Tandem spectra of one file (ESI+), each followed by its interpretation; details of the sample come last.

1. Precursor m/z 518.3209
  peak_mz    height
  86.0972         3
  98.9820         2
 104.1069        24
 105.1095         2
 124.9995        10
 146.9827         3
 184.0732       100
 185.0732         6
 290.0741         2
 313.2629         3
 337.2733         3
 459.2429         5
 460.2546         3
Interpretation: Likely formula C26H48NO7P ([M+H]+, ion C26H49NO7P+). Class: Glycerophospholipids. Retention time: 6.8 min.
Peak assignments: m/z 124.9995 C2H6O4P+; m/z 104.1069 C5H14NO+

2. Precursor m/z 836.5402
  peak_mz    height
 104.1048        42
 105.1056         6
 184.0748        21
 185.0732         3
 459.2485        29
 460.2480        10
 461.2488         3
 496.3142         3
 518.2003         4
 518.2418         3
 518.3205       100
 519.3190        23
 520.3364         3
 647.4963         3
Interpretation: Tentative composition C44H80NNaO10P+. This ion alone may not settle the call. Retention time: 6.7 min.

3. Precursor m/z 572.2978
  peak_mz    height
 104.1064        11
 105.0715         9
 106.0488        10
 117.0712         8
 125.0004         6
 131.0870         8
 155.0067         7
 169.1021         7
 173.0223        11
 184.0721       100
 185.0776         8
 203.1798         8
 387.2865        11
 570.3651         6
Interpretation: Fragments with one fitting formula: 106.0488 C3H8NO3+, 104.1064 C5H14NO+. Retention time: 6.6 min.

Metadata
Organism or sample type: Mus musculus
MS platform: maXis
Study design: Antibiotic-treated mice were gavaged with individual bile acids (glycocholic, taurocholic, tyrosocholic, or a phenylalanocholic/leucocholic/tyrosocholic mix) or vehicle. Tissues and blood from many body sites were profiled by LC-MS to map bile acid distribution.
Method: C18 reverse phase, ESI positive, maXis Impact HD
Extract: methanol-water (7:3)
Background: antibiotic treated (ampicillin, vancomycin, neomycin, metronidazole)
Material: blood
Health: healthy
Treatment: vehicle gavage
Project: Antibiotic Mice All Tissue
Accession: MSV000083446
